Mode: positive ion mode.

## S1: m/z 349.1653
153.1274 : 1000 = C10H17O+
349.1649 : 666 = precursor
162.0219 : 532
331.1539 : 408 = C19H23O5+ (H2O lost)
285.1487 : 326 = C18H21O3+ (CH2O2 + H2O lost)
303.1589 : 317 = C18H23O4+ (CH2O2 lost)
313.1429 : 244 = C19H21O4+ (2 H2O lost)
243.1377 : 243 = C16H19O2+
107.0855 : 241 = C8H11+
116.0164 : 239
257.1540 : 230 = C17H21O2+ (C2H4O4 lost)
271.1332 : 203 = C17H19O3+ (C2H6O3 lost)
157.1013 : 195 = C12H13+
144.0115 : 194
Call: Likely formula C19H24O6 ([M+H]+, ion C19H25O6+). Retention time: 6.4 min.

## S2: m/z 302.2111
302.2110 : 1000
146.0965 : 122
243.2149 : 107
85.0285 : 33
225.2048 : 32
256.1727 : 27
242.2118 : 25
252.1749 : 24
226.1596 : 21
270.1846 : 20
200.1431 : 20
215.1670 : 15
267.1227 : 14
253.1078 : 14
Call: Mass differences fit CH4O to 270.1846. Fragments with one fitting formula: 146.0965 C10H12N+, 85.0285 C4H5O2+. Retention time: 6.5 min.

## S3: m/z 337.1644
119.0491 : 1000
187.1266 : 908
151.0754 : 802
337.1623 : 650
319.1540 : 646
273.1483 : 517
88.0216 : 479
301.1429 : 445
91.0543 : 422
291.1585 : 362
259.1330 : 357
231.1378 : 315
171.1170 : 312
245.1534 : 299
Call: Mass differences fit H2O to 319.1540, 2 H2O to 301.1429, CH2O2 to 291.1585, CH2O2 + H2O to 273.1483. Fragments with one fitting formula: 171.1170 C13H15+, 91.0543 C7H7+. Commonly read as 91.0543 (benzyl or tropylium), though other structures fit. Retention time: 6.5 min.

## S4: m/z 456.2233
421.1885 : 1000
375.1818 : 693 = C21H27O6+ (CH7NO3 lost)
343.1542 : 629 = C20H23O5+
403.1737 : 602 = C22H27O7+ (2 H2O + NH3 lost)
389.1624 : 517
361.1646 : 516 = C20H25O6+ (C2H9NO3 lost)
357.1702 : 492 = C21H25O5+ (CH9NO4 lost)
329.1377 : 449 = C19H21O5+
407.1753 : 430
315.1589 : 424 = C19H23O4+
283.1323 : 419
447.3440 : 405
117.0550 : 403 = C5H9O3+
439.2065 : 367
Call: Likely formula C22H30O9 ([M+NH4]+, ion C22H34NO9+). Retention time: 6.5 min.

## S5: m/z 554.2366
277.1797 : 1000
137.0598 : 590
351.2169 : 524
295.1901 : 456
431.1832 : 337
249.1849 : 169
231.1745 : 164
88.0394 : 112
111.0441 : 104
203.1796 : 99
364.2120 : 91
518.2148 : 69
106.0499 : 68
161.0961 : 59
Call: Tentative formulas, best first: C23H41NO12P+ (100% of fragment height); C28H37NNaO9+ (100% of fragment height). If right, neutral C23H40NO12P, [M+H]+. If C23H41NO12P+: fragments: 518.2148 C23H37NO10P+, 431.1832 C20H32O8P+, 364.2120 C20H30NO5+, 351.2169 C20H31O5+, 295.1901 C17H27O4+, 277.1797 C17H25O3+, 249.1849 C16H25O2+, 231.1745 C16H23O+, 203.1796 C15H23+, 161.0961 C11H13O+, 137.0598 C8H9O2+, 111.0441 C6H7O2+, 106.0499 C3H8NO3+, 88.0394 C3H6NO2+. Retention time: 6.5 min.

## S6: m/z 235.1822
217.1717 : 1000
161.1090 : 692
235.1823 : 559 = precursor
179.1196 : 115 = C8H20O2P+ (C4H8 lost)
87.0359 : 31
Call: Likely formula C12H27O2P ([M+H]+, ion C12H28O2P+). Retention time: 6.5 min.

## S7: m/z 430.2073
263.1049 : 1000
395.1682 : 540
335.1487 : 379 = C18H23O6+ (C2H9NO3 lost)
317.1385 : 369 = C18H21O5+
381.1542 : 359 = C19H25O8+ (CH7NO lost)
363.1436 : 346 = C19H23O7+ (CH9NO2 lost)
111.0440 : 344 = C6H7O2+
377.1566 : 342
349.1689 : 288
367.1783 : 258
129.0546 : 255 = C6H9O3+
345.1332 : 248 = C19H21O6+ (CH11NO3 lost)
271.1327 : 233 = C17H19O3+
107.0856 : 217 = C8H11+
Call: Likely formula C20H28O9 ([M+NH4]+, ion C20H32NO9+). Retention time: 6.6 min.

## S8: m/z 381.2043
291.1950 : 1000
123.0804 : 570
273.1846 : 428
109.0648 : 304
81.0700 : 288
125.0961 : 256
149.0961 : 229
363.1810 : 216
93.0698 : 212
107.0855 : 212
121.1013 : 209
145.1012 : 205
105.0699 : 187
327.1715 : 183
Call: Mass differences fit 3 H2O to 327.1715. Fragments with one fitting formula: 149.0961 C10H13O+, 145.1012 C11H13+, 125.0961 C8H13O+, 123.0804 C8H11O+, 121.1013 C9H13+, 109.0648 C7H9O+, 107.0855 C8H11+, 105.0699 C8H9+, 93.0698 C7H9+, 81.0700 C6H9+. Retention time: 6.6 min.

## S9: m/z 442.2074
407.1667 : 1000
389.1563 : 718
361.1651 : 667 = C20H25O6+ (CH7NO3 lost)
393.1519 : 594
379.1752 : 553 = C20H27O7+ (CH5NO2 lost)
117.0547 : 500 = C5H9O3+
425.1808 : 500 = C21H29O9+ (NH3 lost)
347.1488 : 475 = C19H23O6+ (C2H9NO3 lost)
375.1415 : 460
329.1382 : 450 = C19H21O5+
301.1439 : 394 = C18H21O4+
315.1594 : 386 = C19H23O4+
357.1333 : 386 = C20H21O6+ (CH11NO3 lost)
319.1541 : 375 = C18H23O5+
Call: The ion is C21H32NO9+. Retention time: 6.6 min.

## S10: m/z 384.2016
325.2485 : 1000
85.0285 : 743 = C4H5O2+
191.1066 : 650 = C12H15O2+
349.1644 : 592 = C19H25O6+ (H2O + NH3 lost)
210.1852 : 528 = C13H24NO+
307.2375 : 418
367.1755 : 396 = C19H27O7+ (NH3 lost)
173.0961 : 353 = C12H13O+
303.1588 : 331 = C18H23O4+ (CH7NO3 lost)
145.1011 : 298 = C11H13+
98.0601 : 291
331.1537 : 286 = C19H23O5+ (2 H2O + NH3 lost)
321.1691 : 251 = C18H25O5+ (CH5NO2 lost)
140.0706 : 219
Call: The ion is C19H30NO7+. This scan alone may not settle the call. Retention time: 6.6 min.

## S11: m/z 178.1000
178.0994 : 1000 = precursor
97.1012 : 637 = C7H13+ (CH4ClNO lost)
83.0857 : 465 = C6H11+ (C2H6ClNO lost)
105.0699 : 325
125.0961 : 312
122.0964 : 182
107.0857 : 113
100.1121 : 104 = C6H14N+ (C2H3ClO lost)
142.1228 : 100 = C8H16NO+ (HCl lost)
86.0602 : 95 = C4H8NO+ (C4H9Cl lost)
81.0701 : 81 = C6H9+ (C2H8ClNO lost)
100.0756 : 69 = C5H10NO+ (C3H7Cl lost)
88.0218 : 65
119.0495 : 54
Call: [M+H]+ of C8H16ClNO; best candidate, uncertain: 8-chlorooctanamide, NC(=O)CCCCCCCCl. Retention time: 6.6 min.
Possible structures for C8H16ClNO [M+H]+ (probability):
  8-chlorooctanamide, NC(=O)CCCCCCCCl (62%)
  other (38%)

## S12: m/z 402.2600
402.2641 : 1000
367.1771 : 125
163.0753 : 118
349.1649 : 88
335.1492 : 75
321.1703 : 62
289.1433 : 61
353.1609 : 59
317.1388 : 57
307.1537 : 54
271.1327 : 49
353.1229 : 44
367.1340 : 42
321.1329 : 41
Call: No annotation. Retention time: 6.6 min.

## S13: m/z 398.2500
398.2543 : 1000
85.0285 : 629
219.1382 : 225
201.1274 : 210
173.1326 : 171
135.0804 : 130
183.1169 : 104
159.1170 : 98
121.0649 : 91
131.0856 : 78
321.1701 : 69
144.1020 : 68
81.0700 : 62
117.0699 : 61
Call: Fragments with one fitting formula: 173.1326 C13H17+, 159.1170 C12H15+, 144.1020 C7H14NO2+, 135.0804 C9H11O+, 131.0856 C10H11+, 121.0649 C8H9O+, 117.0699 C9H9+, 85.0285 C4H5O2+, 81.0700 C6H9+. Retention time: 6.7 min.

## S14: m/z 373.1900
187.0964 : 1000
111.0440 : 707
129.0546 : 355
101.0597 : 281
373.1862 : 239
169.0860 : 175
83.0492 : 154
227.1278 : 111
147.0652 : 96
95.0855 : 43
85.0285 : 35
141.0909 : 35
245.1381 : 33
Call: Possibly a dimer of the ion at 187.0964. Tentative formulas, best first: C16H29N4O4S+ (100% of fragment height); C15H35O6P2+ (100% of fragment height). Fragments with one fitting formula: 129.0546 C6H9O3+, 111.0440 C6H7O2+, 101.0597 C5H9O2+, 83.0492 C5H7O+. Retention time: 6.7 min.

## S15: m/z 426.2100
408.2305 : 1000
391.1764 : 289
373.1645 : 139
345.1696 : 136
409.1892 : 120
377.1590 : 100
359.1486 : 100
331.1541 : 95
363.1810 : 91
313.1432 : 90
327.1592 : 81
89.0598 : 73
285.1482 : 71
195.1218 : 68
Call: Likely formula C21H28O8 ([M+NH4]+, ion C21H32NO8+). Much of the strong signal is not assigned to this ion. Retention time: 6.7 min.

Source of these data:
Source given for the study: environmental samples
Mass spectrometer: Q Exactive
This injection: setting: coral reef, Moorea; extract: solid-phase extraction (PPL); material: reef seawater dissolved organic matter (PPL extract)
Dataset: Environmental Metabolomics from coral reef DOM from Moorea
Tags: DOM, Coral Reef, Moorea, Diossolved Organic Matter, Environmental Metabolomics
